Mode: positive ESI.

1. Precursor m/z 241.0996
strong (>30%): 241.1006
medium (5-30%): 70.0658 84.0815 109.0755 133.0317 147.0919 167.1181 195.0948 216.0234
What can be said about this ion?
Ranked ion formulas (unconfirmed): C11H17N2O2S+ (score 0.56, explains 80%). If right, neutral C11H16N2O2S, [M+H]+. If C11H17N2O2S+: assigned ions: 195.0948 C10H15N2S+, 167.1181 C9H15N2O+, 147.0919 C9H11N2+, 133.0317 C5H9O2S+, 109.0755 C6H9N2+, 84.0815 C5H10N+, 70.0658 C4H8N+. Losses from the precursor: CH2O2 to 195.0948. Retention 1.6 min.

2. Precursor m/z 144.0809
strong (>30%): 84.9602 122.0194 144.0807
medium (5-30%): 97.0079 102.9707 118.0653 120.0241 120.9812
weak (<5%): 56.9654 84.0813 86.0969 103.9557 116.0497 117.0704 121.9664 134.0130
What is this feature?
Composition C10H10N+; not identified further. Possibly formed in the source. Some main peaks are unassigned, so the spectrum may be mixed. Retention 1.8 min.

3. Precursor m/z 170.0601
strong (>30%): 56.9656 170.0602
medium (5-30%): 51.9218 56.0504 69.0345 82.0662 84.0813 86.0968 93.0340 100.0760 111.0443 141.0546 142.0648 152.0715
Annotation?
Ion formula probably C11H8NO+. This ion alone may not settle the call. Retention 1.9 min.

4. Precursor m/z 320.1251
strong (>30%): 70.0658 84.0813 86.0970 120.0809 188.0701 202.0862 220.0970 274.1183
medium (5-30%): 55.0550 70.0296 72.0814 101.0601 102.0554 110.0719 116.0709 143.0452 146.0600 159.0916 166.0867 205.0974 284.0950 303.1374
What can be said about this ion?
Small ions: 159.0916 C10H11N2+, 143.0452 C5H7N2O3+, 120.0809 C8H10N+, 116.0709 C5H10NO2+, 102.0554 C4H8NO2+, 101.0601 C5H9O2+, 86.0970 C5H12N+, 84.0813 C5H10N+, 72.0814 C4H10N+, 70.0658 C4H8N+. Often a marker: 159.0916 (tryptophan immonium), 120.0809 (phenylalanine immonium), 86.0970 (leucine or isoleucine immonium); isomers are possible. Retention 2.0 min.

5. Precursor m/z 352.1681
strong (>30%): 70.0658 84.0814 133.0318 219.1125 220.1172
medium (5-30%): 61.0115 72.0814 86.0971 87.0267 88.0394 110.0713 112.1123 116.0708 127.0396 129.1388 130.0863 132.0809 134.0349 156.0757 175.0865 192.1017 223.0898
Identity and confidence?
Ranked ion formulas (unconfirmed): C17H26N3O3S+ (score 0.47, explains 90%). Small ions: 132.0809 C9H10N+, 130.0863 C6H12NO2+, 129.1388 C7H17N2+, 127.0396 C6H7O3+, 116.0708 C5H10NO2+, 112.1123 C7H14N+, 110.0713 C5H8N3+, 88.0394 C3H6NO2+, 86.0971 C5H12N+, 84.0814 C5H10N+, 72.0814 C4H10N+, 70.0658 C4H8N+. Often a marker: 86.0971 (leucine or isoleucine immonium), 84.0814 (lysine or pipecolate immonium), 70.0658 (proline immonium); isomers are possible. Retention 2.6 min.

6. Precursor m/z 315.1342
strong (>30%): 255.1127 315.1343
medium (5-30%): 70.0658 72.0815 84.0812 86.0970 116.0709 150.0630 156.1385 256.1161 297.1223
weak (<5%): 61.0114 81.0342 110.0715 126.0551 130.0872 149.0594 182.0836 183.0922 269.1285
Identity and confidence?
Ranked ion formulas (unconfirmed): C17H19N2O4+ (score 0.89, explains 68%). If right, neutral C17H18N2O4, [M+H]+. If C17H19N2O4+: fragments: 255.1127 C15H15N2O2+, 183.0922 C12H11N2+, 149.0594 C9H9O2+, 130.0872 C6H12NO2+, 116.0709 C5H10NO2+, 86.0970 C5H12N+, 84.0812 C5H10N+, 81.0342 C5H5O+, 72.0815 C4H10N+, 70.0658 C4H8N+. Retention 3.0 min.

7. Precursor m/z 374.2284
strong (>30%): 84.0814 [C5H10N+] 86.0969 [C5H12N+] 215.1389 [C10H19N2O3+]
medium (5-30%): 70.0657 [C4H8N+] 72.0813 [C4H10N+] 88.0395 [C3H6NO2+] 102.0554 [C4H8NO2+] 116.0709 [C5H10NO2+] 120.0808 [C8H10N+] 132.1021 [C6H14NO2+] 133.0318 148.0754 [C9H10NO+] 156.1023 [C8H14NO2+] 170.1172 [C9H16NO2+] 214.1072 [C10H16NO4+] 215.1087 216.1232 [C10H18NO4+] 216.1415 230.1385 [C11H20NO4+] 243.1338 [C11H19N2O4+]
weak (<5%): 129.1027 [C6H13N2O+] 130.0857 [C6H12NO2+]
Annotation?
Likely formula C17H31N3O6 ([M+H]+, ion C17H32N3O6+). Confidence 0.88. Retention 3.0 min.

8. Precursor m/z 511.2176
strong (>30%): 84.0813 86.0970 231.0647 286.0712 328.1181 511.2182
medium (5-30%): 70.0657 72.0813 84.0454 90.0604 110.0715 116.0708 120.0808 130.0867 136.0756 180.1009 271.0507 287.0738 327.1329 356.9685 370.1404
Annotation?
Small ions: 136.0756 C8H10NO+, 130.0867 C6H12NO2+, 120.0808 C8H10N+, 116.0708 C5H10NO2+, 110.0715 C5H8N3+, 86.0970 C5H12N+, 84.0813 C5H10N+, 72.0813 C4H10N+, 70.0657 C4H8N+. Often a marker: 86.0970 (leucine or isoleucine immonium), 84.0813 (lysine or pipecolate immonium), 70.0657 (proline immonium); isomers are possible. Retention 3.3 min.

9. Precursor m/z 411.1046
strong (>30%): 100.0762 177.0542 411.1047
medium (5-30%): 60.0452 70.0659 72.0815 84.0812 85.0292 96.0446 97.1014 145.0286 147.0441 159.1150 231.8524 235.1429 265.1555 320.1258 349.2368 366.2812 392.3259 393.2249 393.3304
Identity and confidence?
Small ions: 100.0762 C5H10NO+, 97.1014 C7H13+, 96.0446 C5H6NO+, 84.0812 C5H10N+, 72.0815 C4H10N+, 70.0659 C4H8N+. Often a marker: 84.0812 (lysine or pipecolate immonium), 70.0659 (proline immonium); isomers are possible. Retention 3.8 min.

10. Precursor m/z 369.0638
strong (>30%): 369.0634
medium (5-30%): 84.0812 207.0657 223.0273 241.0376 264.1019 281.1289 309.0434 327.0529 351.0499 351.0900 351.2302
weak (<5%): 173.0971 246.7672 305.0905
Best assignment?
Losses from the precursor: C2H4O2 to 309.0434. Small ions: 84.0812 C5H10N+. Often a marker: 84.0812 (lysine or pipecolate immonium); isomers are possible. Retention 3.9 min.

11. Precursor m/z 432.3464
strong (>30%): 70.0658 [C4H8N+]
medium (5-30%): 74.0608 [C3H8NO+] 84.0814 [C5H10N+] 102.0553 [C4H8NO2+] 120.0656 [C4H10NO3+] 188.0704 [C11H10NO2+] 228.0480 327.0767 343.9598 432.3459 [C27H46NO3+ (precursor)]
Which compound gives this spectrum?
Ion formula probably C27H46NO3+. Confidence 0.78. Retention 3.9 min.

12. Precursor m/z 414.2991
strong (>30%): 228.1044 300.1262 414.3031 [C26H40NO3+ (precursor)]
medium (5-30%): 76.0400 [C2H6NO2+] 81.0705 [C6H9+] 95.0860 [C7H11+] 107.0859 [C8H11+] 119.0857 [C9H11+] 121.1017 [C9H13+] 133.1013 [C10H13+] 147.1170 [C11H15+] 149.1324 [C11H17+] 158.0815 [C7H12NO3+] 159.1171 [C12H15+] 161.1325 [C12H17+] 201.1635 [C15H21+] 214.0890 236.1106 254.1209 256.2148 301.1277 339.2688 [C24H35O+ loss of C2H5NO2]
What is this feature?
Composition C26H40NO3+; not identified further. Confidence 0.91. Retention 4.6 min.
Chance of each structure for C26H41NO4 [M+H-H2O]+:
CC(CCC(=O)NCC(=O)O)C1CCC2C3CC=C4CC(O)CCC4(C)C3CCC12C 0.10
none of these 0.90

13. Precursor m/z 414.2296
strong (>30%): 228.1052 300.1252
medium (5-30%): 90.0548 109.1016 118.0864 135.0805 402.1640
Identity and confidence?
Small ions: 135.0805 C9H11O+, 118.0864 C5H12NO2+, 109.1016 C8H13+, 90.0548 C3H8NO2+. Retention 4.6 min.

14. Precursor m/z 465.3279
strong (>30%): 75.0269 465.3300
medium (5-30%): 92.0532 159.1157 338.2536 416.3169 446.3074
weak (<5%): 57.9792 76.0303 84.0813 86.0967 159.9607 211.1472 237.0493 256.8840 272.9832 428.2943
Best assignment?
Small ions: 86.0967 C5H12N+, 84.0813 C5H10N+. Retention 4.8 min.

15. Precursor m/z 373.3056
strong (>30%): 84.0814 [C5H10N+]
medium (5-30%): 81.0704 [C6H9+] 95.0861 [C7H11+] 107.0858 [C8H11+] 121.1014 [C9H13+] 130.0863 [C6H12NO2+] 133.1012 [C10H13+] 147.1164 [C11H15+] 159.1167 [C12H15+] 161.1324 [C12H17+] 175.1480 [C13H19+] 213.1639 292.2638 [C19H34NO+ loss of CH7NO3] 310.2752 [C19H36NO2+ loss of CH5NO2] 355.2627 355.2974 [C20H39N2O3+ loss of H2O] 373.3112 [C20H41N2O4+ (precursor)]
weak (<5%): 101.0601 [C5H9O2+] 105.0704 [C8H9+] 119.0858 [C9H11+] 127.0871 [C6H11N2O+] 199.1481 [C15H19+]
Best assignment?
Likely formula C20H40N2O4 ([M+H]+, ion C20H41N2O4+). This scan alone may not settle the call. Confidence 0.78. Retention 5.0 min.

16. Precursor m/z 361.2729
strong (>30%): 253.1949 271.2053 [C19H27O+ loss of C4H10O2] 343.2629 [C23H35O2+ loss of H2O]
medium (5-30%): 81.0704 [C6H9+] 95.0859 [C7H11+] 105.0702 [C8H9+] 109.1017 [C8H13+] 131.0859 [C10H11+] 133.1011 [C10H13+] 145.1014 [C11H13+] 147.1169 [C11H15+] 157.1011 [C12H13+] 159.1165 [C12H15+] 161.1327 [C12H17+] 173.1328 [C13H17+] 197.1310 199.1494 [C15H19+] 254.1976 307.2416 [C23H31+ loss of 3 H2O] 325.2525 [C23H33O+ loss of 2 H2O] 344.2664 361.2735 [C23H37O3+ (precursor)]
Annotation?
Composition C23H37O3+; not identified further. Confidence 0.99. Retention 5.3 min.

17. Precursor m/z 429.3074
strong (>30%): 429.3084 [C24H42N2NaO3+ (precursor)]
medium (5-30%): 81.0704 [C6H9+] 109.1022 [C8H13+] 117.9624 135.1173 [C10H15+] 147.1162 [C11H15+] 149.1323 [C11H17+] 196.1842 325.8404 381.2593 384.7130 408.0903
Best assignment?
Likely formula C24H42N2O3 ([M+Na]+, ion C24H42N2NaO3+). This ion alone may not settle the call. Confidence 0.84. Retention 5.6 min.

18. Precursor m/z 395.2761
strong (>30%): 395.2766 [C21H40NaO5+ (precursor)]
medium (5-30%): 81.0707 [C6H9+] 95.0861 [C7H11+] 105.0697 [C8H9+] 107.0857 [C8H11+] 119.0855 [C9H11+] 121.1012 [C9H13+] 123.0441 [C7H7O2+] 133.1005 [C10H13+] 145.1015 [C11H13+] 147.1173 [C11H15+] 149.0600 [C9H9O2+] 149.1327 [C11H17+] 161.1324 [C12H17+] 163.1484 [C12H19+] 173.1325 [C13H17+] 175.1482 [C13H19+] 187.1480 [C14H19+] 189.1631 189.9064 201.1637 [C15H21+] 286.2321
Which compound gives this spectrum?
Ion formula probably C21H40NaO5+. This ion alone may not settle the call. Confidence 0.58. Retention 6.0 min.

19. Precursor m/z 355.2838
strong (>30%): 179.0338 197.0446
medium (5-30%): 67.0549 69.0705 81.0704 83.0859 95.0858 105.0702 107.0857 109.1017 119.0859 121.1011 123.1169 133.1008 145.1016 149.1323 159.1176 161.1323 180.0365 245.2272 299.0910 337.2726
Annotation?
Composition C21H39O4+; not identified further. Retention 6.1 min.

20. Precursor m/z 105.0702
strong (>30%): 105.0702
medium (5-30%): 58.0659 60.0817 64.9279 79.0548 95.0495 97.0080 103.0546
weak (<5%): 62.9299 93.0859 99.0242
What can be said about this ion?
Composition C8H9+; not identified further. This scan alone may not settle the call. Retention 6.5 min.

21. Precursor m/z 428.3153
strong (>30%): 120.0809 [C8H10N+] 166.0861 [C9H12NO2+]
medium (5-30%): 67.0549 [C5H7+] 81.0704 [C6H9+] 95.0860 [C7H11+] 107.0859 [C8H11+] 109.1011 [C8H13+] 121.1015 [C9H13+] 167.0904
weak (<5%): 67.9076 69.0707 [C5H9+]
What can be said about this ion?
Likely formula C27H41NO3 ([M+H]+, ion C27H42NO3+). Confidence 0.98. Retention 6.7 min.

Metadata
Organism: Rattus norvegicus
Instrument: Q Exactive
Preparation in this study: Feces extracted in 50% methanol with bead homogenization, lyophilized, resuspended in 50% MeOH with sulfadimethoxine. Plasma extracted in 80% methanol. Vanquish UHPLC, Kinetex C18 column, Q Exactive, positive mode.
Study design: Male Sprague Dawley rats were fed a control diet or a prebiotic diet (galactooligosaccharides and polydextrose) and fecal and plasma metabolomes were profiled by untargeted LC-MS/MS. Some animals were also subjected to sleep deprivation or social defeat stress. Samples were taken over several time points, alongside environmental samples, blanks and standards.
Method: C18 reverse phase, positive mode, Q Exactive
Strain: Sprague Dawley
Material: feces
Time: time point 1
Treatment: prebiotic diet (GOS and polydextrose)
Extract: methanol-water methanol-water (1:1)
Latitude and longitude as deposited: 42.06 N, 87.67 W
Project: ONR Primary - Stool and Plasma
